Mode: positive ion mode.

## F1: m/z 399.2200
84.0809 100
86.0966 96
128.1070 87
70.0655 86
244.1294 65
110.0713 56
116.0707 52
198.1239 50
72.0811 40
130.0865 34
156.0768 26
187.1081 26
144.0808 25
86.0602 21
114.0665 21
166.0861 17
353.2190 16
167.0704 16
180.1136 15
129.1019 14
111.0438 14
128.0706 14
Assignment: Fragments with one fitting formula: 144.0808 C10H10N+, 116.0707 C5H10NO2+, 86.0966 C5H12N+, 86.0602 C4H8NO+, 84.0809 C5H10N+, 72.0811 C4H10N+, 70.0655 C4H8N+. Often a marker: 86.0966 (leucine or isoleucine immonium), 84.0809 (lysine or pipecolate immonium), 70.0655 (proline immonium); isomers are possible. Formula: undetermined. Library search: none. Retention time: 1.4 min.

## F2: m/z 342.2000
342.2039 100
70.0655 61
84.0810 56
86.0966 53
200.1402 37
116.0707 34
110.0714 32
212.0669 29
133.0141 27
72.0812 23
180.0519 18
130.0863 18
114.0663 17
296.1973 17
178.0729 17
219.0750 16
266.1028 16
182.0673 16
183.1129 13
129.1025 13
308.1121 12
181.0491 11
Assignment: Fragments with one fitting formula: 116.0707 C5H10NO2+, 86.0966 C5H12N+, 84.0810 C5H10N+, 72.0812 C4H10N+, 70.0655 C4H8N+. Often a marker: 86.0966 (leucine or isoleucine immonium), 84.0810 (lysine or pipecolate immonium), 70.0655 (proline immonium); isomers are possible. Tentative formulas, best first: C16H28N3O5+ (84% of fragment height). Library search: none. Retention time: 1.4 min.

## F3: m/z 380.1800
120.0808 100 C8H10N+
72.0811 64 C4H10N+
219.1496 49 C13H19N2O+
84.0809 45 C5H10N+
70.0655 25 C4H8N+
116.0707 25 C5H10NO2+
86.0965 19 C5H12N+
380.1813 18 C18H26N3O6+ precursor
247.1439 15 C14H19N2O2+
130.0863 14 C6H12NO2+
110.0714 13 C5H8N3+
249.0977 12
162.0549 11 C9H8NO2+
129.1023 11 C6H13N2O+
221.1036 9
144.0806 9 C10H10N+
127.0389 8 C6H7O3+
171.1495 7 C9H19N2O+
81.0337 7 C5H5O+
181.0844 7
281.1130 7 C13H17N2O5+ (loss of C5H9NO)
84.0446 6 C4H6NO+
Assignment: Likely formula C18H25N3O6 ([M+H]+, ion C18H26N3O6+). Retention time: 1.4 min.
Candidates for C18H25N3O6 [M+H]+, with the chance of each: Val-Phe-Asp, CC(C)C(N)C(=O)NC(Cc1ccccc1)C(=O)NC(CC(=O)O)C(=O)O 10% | other 90%

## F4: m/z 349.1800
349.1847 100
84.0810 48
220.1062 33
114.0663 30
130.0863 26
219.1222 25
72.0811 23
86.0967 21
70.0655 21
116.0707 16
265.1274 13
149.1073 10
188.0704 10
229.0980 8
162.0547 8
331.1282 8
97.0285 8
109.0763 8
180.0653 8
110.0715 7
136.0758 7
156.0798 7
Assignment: Fragments with one fitting formula: 149.1073 C9H13N2+, 116.0707 C5H10NO2+, 109.0763 C6H9N2+, 86.0967 C5H12N+, 84.0810 C5H10N+, 72.0811 C4H10N+, 70.0655 C4H8N+. Often a marker: 86.0967 (leucine or isoleucine immonium), 84.0810 (lysine or pipecolate immonium), 70.0655 (proline immonium); isomers are possible. Formula: undetermined. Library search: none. Retention time: 1.3 min.

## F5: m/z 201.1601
145.1337 100 C7H17N2O+ (loss of C3H4O)
86.0966 83 C5H12N+
128.1071 70 C7H14NO+ (loss of C3H7NO)
99.0442 30 C5H7O2+
159.1494 30 C8H19N2O+ (loss of C2H2O)
201.1597 28 C10H21N2O2+ precursor
142.1228 27 C8H16NO+ (loss of C2H5NO)
183.1014 18
154.1228 14 C9H16NO+ (loss of CH5NO)
165.0912 13
125.0711 12
155.1067 10 C9H15O2+ (loss of CH6N2)
137.0961 10 C9H13O+ (loss of CH8N2O)
123.0805 9 C8H11O+ (loss of C2H10N2O)
127.0755 8 C7H11O2+ (loss of C3H10N2)
84.0810 8 C5H10N+
95.0856 7 C7H11+
127.0867 7 C6H11N2O+ (loss of C4H10O)
72.0447 7 C3H6NO+
172.1334 6 C9H18NO2+ (loss of CH3N)
69.0703 6 C5H9+
141.0913 6 C8H13O2+ (loss of C2H8N2)
Assignment: [M+H]+ of C10H20N2O2; a weak lead is N,n'-diacetyl-1,6-diaminohexane, CC(=O)NCCCCCCNC(C)=O or something close to it. Retention time: 1.3 min.

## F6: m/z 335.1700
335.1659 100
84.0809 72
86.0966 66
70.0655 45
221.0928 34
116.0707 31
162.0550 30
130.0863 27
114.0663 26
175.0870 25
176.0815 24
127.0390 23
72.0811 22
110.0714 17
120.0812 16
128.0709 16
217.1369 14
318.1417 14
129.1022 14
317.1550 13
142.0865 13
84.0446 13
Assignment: Tentative formulas, best first: C16H23N4O4+ (89% of fragment height). Top candidate: [M+H]+ of C16H22N4O4. Under C16H23N4O4+: peaks explained: 221.0928 C11H13N2O3+, 176.0815 C9H10N3O+, 175.0870 C10H11N2O+, 162.0550 C9H8NO2+, 142.0865 C7H12NO2+, 130.0863 C6H12NO2+, 129.1022 C6H13N2O+, 128.0709 C6H10NO2+, 127.0390 C6H7O3+, 120.0812 C8H10N+, 116.0707 C5H10NO2+, 114.0663 C4H8N3O+, 110.0714 C5H8N3+, 86.0966 C5H12N+, 84.0809 C5H10N+, 84.0446 C4H6NO+, 72.0811 C4H10N+, 70.0655 C4H8N+. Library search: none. Retention time: 1.3 min.

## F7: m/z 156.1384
156.1385 100 C9H18NO+ precursor
97.0649 49 C6H9O+ (loss of C3H9N)
69.0703 27 C5H9+ (loss of C4H9NO)
95.0856 23 C7H11+ (loss of C2H7NO)
145.0380 19
111.0805 18 C7H11O+ (loss of C2H7N)
139.0754 18
99.0805 17 C6H11O+ (loss of C3H7N)
110.0712 15
93.0700 15 C7H9+ (loss of C2H9NO)
128.1434 14 C8H18N+ (loss of CO)
138.0913 13
67.0546 13 C5H7+ (loss of C4H11NO)
99.0441 12
81.0701 12 C6H9+ (loss of C3H9NO)
71.0859 10 C5H11+ (loss of C4H7NO)
131.0398 10
56.9653 9
111.0441 9
109.0648 9
110.0600 8
95.0493 8
Assignment: Likely formula C9H17NO ([M+H]+, ion C9H18NO+). Retention time: 1.4 min.

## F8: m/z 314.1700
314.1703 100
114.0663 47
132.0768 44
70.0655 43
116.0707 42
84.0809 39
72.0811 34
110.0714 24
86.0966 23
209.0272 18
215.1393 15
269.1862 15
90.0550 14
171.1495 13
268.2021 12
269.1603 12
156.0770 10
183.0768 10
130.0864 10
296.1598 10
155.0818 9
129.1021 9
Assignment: Mass differences fit H2O to 296.1598. Tentative formulas, best first: C14H24N3O5+ (83% of fragment height). Top candidate: [M+H]+ of C14H23N3O5. Under C14H24N3O5+: fragment formulas: 296.1598 C14H22N3O4+, 215.1393 C10H19N2O3+, 183.0768 C8H11N2O3+, 171.1495 C9H19N2O+, 156.0770 C6H10N3O2+, 155.0818 C7H11N2O2+, 132.0768 C4H10N3O2+, 130.0864 C6H12NO2+, 129.1021 C6H13N2O+, 116.0707 C5H10NO2+, 114.0663 C4H8N3O+, 110.0714 C5H8N3+, 90.0550 C3H8NO2+, 86.0966 C5H12N+, 84.0809 C5H10N+, 72.0811 C4H10N+, 70.0655 C4H8N+. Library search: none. Retention time: 1.3 min.

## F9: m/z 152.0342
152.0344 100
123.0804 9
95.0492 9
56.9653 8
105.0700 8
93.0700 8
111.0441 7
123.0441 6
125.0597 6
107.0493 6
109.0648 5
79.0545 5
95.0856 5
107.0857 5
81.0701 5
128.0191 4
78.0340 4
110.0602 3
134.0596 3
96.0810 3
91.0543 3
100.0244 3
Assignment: Ion formula C7H6NO3+; adduct and structure open. This ion alone may not settle the call. Retention time: 1.3 min.

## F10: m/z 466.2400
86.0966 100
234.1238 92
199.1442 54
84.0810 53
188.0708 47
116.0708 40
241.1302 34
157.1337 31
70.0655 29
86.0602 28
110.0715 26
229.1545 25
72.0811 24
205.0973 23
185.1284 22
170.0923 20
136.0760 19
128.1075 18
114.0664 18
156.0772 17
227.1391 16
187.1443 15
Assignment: Fragments with one fitting formula: 128.1075 C7H14NO+, 116.0708 C5H10NO2+, 86.0966 C5H12N+, 86.0602 C4H8NO+, 84.0810 C5H10N+, 72.0811 C4H10N+, 70.0655 C4H8N+. Often a marker: 86.0966 (leucine or isoleucine immonium), 84.0810 (lysine or pipecolate immonium), 70.0655 (proline immonium); isomers are possible. Formula: undetermined. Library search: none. Retention time: 1.1 min.

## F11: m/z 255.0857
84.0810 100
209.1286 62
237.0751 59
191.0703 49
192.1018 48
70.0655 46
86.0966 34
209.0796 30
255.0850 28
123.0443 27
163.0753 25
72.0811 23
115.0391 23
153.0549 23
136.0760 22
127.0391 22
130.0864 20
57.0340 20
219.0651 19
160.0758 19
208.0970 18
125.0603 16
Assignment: Mass differences fit H2O to 237.0751, CH2O2 to 209.0796, CH2O2 + H2O to 191.0703, C5H8O4 to 123.0443. Fragments with one fitting formula: 125.0603 C7H9O2+, 115.0391 C5H7O3+, 84.0810 C5H10N+, 72.0811 C4H10N+, 70.0655 C4H8N+, 57.0340 C3H5O+. Often a marker: 84.0810 (lysine or pipecolate immonium), 70.0655 (proline immonium); isomers are possible. Formula: undetermined. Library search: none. Retention time: 1.1 min.

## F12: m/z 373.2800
86.0966 100 C5H12N+
129.1023 99 C6H13N2O+
84.0810 62 C5H10N+
199.1806 30 C11H23N2O+
373.2809 16 C18H37N4O4+ precursor
70.0655 13 C4H8N+
227.1758 12 C12H23N2O2+
144.0808 11 C10H10N+
197.1649 11 C11H21N2O+
72.0811 11 C4H10N+
156.1387 10 C9H18NO+
261.1445 9
242.1862 8 C12H24N3O2+
116.0706 7 C5H10NO2+
148.0603 7 C5H10NO4+
173.1649 7 C9H21N2O+
130.0863 7 C6H12NO2+
101.1075 6 C5H13N2+
114.0663 5 C4H8N3O+
110.0714 5 C5H8N3+
147.0764 4 C5H11N2O3+
147.1130 4 C6H15N2O2+
Assignment: Likely formula C18H36N4O4 ([M+H]+, ion C18H37N4O4+). Class: Polypeptides. Retention time: 1.4 min.
Candidates for C18H36N4O4 [M+H]+, with the chance of each: Lys-Leu-Leu, CC(C)CC(NC(=O)C(CC(C)C)NC(=O)C(N)CCCCN)C(=O)O 8% | Lys-Leu-Ile, CCC(C)C(NC(=O)C(CC(C)C)NC(=O)C(N)CCCCN)C(=O)O 4% | Lys-Ile-Leu, CCC(C)C(NC(=O)C(N)CCCCN)C(=O)NC(CC(C)C)C(=O)O 4% | Lys-Ile-Ile, CCC(C)C(NC(=O)C(NC(=O)C(N)CCCCN)C(C)CC)C(=O)O 4% | other 80%

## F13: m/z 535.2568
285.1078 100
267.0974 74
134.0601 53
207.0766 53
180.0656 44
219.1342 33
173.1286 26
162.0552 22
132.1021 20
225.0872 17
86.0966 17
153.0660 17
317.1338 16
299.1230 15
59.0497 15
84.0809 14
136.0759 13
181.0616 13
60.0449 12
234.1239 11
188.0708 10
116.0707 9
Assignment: Fragments with one fitting formula: 116.0707 C5H10NO2+, 86.0966 C5H12N+, 84.0809 C5H10N+, 60.0449 C2H6NO+, 59.0497 C3H7O+. Often a marker: 86.0966 (leucine or isoleucine immonium); isomers are possible. Formula: undetermined. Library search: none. Retention time: 1.2 min.

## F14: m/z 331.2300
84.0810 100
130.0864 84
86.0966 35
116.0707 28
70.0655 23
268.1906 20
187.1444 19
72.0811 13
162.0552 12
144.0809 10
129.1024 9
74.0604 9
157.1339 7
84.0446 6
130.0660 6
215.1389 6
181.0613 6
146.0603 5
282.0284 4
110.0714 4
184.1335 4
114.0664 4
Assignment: Fragments with one fitting formula: 130.0660 C9H8N+, 116.0707 C5H10NO2+, 86.0966 C5H12N+, 84.0810 C5H10N+, 84.0446 C4H6NO+, 74.0604 C3H8NO+, 72.0811 C4H10N+, 70.0655 C4H8N+. Often a marker: 86.0966 (leucine or isoleucine immonium), 84.0810 (lysine or pipecolate immonium), 70.0655 (proline immonium); isomers are possible. Formula: undetermined. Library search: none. Retention time: 1.5 min.

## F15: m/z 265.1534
120.0809 100 C8H10N+
265.1561 33 C14H21N2O3+ precursor
86.0966 19 C5H12N+
84.0810 16 C5H10N+
72.0811 11 C4H10N+
246.0980 11
70.0655 9 C4H8N+
231.0751 9
129.1023 6 C6H13N2O+
116.0706 5 C5H10NO2+
247.1017 5
114.0663 4
178.0859 4 C10H12NO2+ (loss of C4H9NO)
162.0916 4
248.1421 4
219.1469 3
121.0841 3
130.0864 3
122.0716 3
249.0851 3
87.1000 3
56.0501 3
Assignment: Likely Phenylalanylvaline, CC(C)C(NC(=O)C(N)Cc1ccccc1)C(=O)O or a close isomer (C14H20N2O3, [M+H]+). Class: Carboxylic acids and derivatives. Retention time: 1.3 min.
Candidates for C14H20N2O3 [M+H]+, with the chance of each: Phenylalanylvaline, CC(C)C(NC(=O)C(N)Cc1ccccc1)C(=O)O 81% | other 19%

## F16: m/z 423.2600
129.1023 100 C6H13N2O+
84.0809 95 C5H10N+
86.0966 27 C5H12N+
139.0391 25 C7H7O3+
136.0757 25 C8H10NO+
144.0808 19 C10H10N+
279.1335 17 C14H19N2O4+
70.0655 14 C4H8N+
123.0441 13 C7H7O2+
120.0808 9 C8H10N+
72.0811 9 C4H10N+
249.1595 9 C14H21N2O2+
223.0942 8
116.0707 8 C5H10NO2+
101.1075 8 C5H13N2+
291.0864 8
165.0555 7 C9H9O3+
130.0862 7 C6H12NO2+
110.0712 7 C5H8N3+
242.1855 6 C12H24N3O2+
128.0710 6 C6H10NO2+
114.0664 6 C4H8N3O+
Assignment: [M+H]+ of C21H34N4O5; a weak lead is Lys-Leu-Tyr, CC(C)CC(NC(=O)C(N)CCCCN)C(=O)NC(Cc1ccc(O)cc1)C(=O)O or something close to it. Retention time: 1.4 min.
Candidates for C21H34N4O5 [M+H]+, with the chance of each: Lys-Leu-Tyr, CC(C)CC(NC(=O)C(N)CCCCN)C(=O)NC(Cc1ccc(O)cc1)C(=O)O 23% | Lys-Ile-Tyr, CCC(C)C(NC(=O)C(N)CCCCN)C(=O)NC(Cc1ccc(O)cc1)C(=O)O 13% | Leu-Lys-Tyr, CC(C)CC(N)C(=O)NC(CCCCN)C(=O)NC(Cc1ccc(O)cc1)C(=O)O 11% | other 53%

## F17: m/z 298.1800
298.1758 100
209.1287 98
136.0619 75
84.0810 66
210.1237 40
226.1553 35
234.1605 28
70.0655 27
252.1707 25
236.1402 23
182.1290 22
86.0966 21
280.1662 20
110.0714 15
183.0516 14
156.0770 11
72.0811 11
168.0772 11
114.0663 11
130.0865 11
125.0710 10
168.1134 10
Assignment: Fragments with one fitting formula: 86.0966 C5H12N+, 84.0810 C5H10N+, 72.0811 C4H10N+, 70.0655 C4H8N+. Often a marker: 86.0966 (leucine or isoleucine immonium), 84.0810 (lysine or pipecolate immonium), 70.0655 (proline immonium); isomers are possible. Formula: undetermined. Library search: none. Retention time: 1.2 min.

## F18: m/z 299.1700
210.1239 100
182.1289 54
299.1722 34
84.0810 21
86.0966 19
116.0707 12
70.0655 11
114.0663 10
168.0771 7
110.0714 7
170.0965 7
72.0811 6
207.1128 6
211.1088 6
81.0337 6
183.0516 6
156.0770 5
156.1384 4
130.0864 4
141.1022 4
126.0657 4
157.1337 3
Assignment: Tentative formulas, best first: C13H23N4O4+ (100% of fragment height). Top candidate: [M+H]+ of C13H22N4O4. Under C13H23N4O4+: assigned ions: 211.1088 C10H15N2O3+, 210.1239 C10H16N3O2+, 207.1128 C11H15N2O2+, 183.0516 C6H7N4O3+, 182.1289 C9H16N3O+, 170.0965 C12H12N+, 168.0771 C7H10N3O2+, 156.1384 C9H18NO+, 156.0770 C6H10N3O2+, 141.1022 C7H13N2O+, 130.0864 C6H12NO2+, 116.0707 C5H10NO2+, 114.0663 C4H8N3O+, 110.0714 C5H8N3+, 86.0966 C5H12N+, 84.0810 C5H10N+, 81.0337 C5H5O+, 72.0811 C4H10N+, 70.0655 C4H8N+. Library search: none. Retention time: 1.3 min.

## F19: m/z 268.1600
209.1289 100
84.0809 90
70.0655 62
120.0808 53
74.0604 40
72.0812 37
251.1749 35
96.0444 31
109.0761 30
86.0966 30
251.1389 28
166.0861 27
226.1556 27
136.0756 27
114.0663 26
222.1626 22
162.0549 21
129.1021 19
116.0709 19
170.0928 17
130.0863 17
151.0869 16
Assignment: Fragments with one fitting formula: 109.0761 C6H9N2+, 74.0604 C3H8NO+, 72.0812 C4H10N+. Formula: undetermined. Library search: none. Retention time: 1.3 min.

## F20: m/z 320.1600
320.1599 100 C16H22N3O4+ precursor
84.0810 55 C5H10N+
86.0966 43 C5H12N+
72.0811 42 C4H10N+
70.0655 32 C4H8N+
143.1181 26 C7H15N2O+
104.0529 19
116.0707 19 C5H10NO2+
217.1369 18
114.0663 18 C4H8N3O+
110.0714 16 C5H8N3+
130.0864 13 C6H12NO2+
129.1025 13 C6H13N2O+
136.0758 12 C8H10NO+
171.1133 11 C8H15N2O2+
120.0809 10 C8H10N+
150.0578 9
172.1160 9
56.0501 9 C3H6N+
257.1412 8
98.0601 8 C5H8NO+
81.0337 8 C5H5O+
Assignment: Best ion formula, uncertain: C16H22N3O4+. This ion alone may not settle the call. Retention time: 1.1 min.

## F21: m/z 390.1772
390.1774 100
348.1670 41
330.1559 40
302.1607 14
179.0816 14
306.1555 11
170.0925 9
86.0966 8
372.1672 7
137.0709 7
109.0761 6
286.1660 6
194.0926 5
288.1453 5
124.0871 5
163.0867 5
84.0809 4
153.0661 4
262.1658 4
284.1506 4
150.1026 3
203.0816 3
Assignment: Mass differences fit H2O to 372.1672, C2H2O to 348.1670, C2H4O2 to 330.1559. Fragments with one fitting formula: 109.0761 C6H9N2+, 86.0966 C5H12N+, 84.0809 C5H10N+. Often a marker: 86.0966 (leucine or isoleucine immonium); isomers are possible. Tentative formulas, best first: C18H24N5O5+ (100% of fragment height). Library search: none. Retention time: 1.3 min.

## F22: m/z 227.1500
227.1509 100 C10H19N4O2+ precursor
181.1450 100 C9H17N4+ (loss of CH2O2)
86.0966 17 C5H12N+
210.0762 16
125.0822 12 C5H9N4+
162.0551 9
180.1142 7 C9H14N3O+ (loss of CH5NO)
112.0744 6
113.0823 4
210.1097 4
84.0809 3
70.0655 3
208.0947 2
182.1484 2
69.0703 2
149.0963 2
126.0551 2
136.0761 2
191.1061 2
Assignment: Likely formula C10H18N4O2 ([M+H]+, ion C10H19N4O2+). Class: Carboxylic acids and derivatives. Retention time: 1.4 min.

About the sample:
Organism or sample type: Homo sapiens
MS platform: Q Exactive
Study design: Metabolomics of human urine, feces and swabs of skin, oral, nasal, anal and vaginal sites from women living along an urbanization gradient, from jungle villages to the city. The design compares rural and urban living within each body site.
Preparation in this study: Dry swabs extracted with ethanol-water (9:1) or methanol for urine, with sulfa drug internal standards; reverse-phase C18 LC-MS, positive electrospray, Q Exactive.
Material: feces
Extract: ethanol-water (9:1)
Method: C18 positive ESI, Q Exactive
Clinical group: healthy
Project: Amerindians UrbanizationGradient
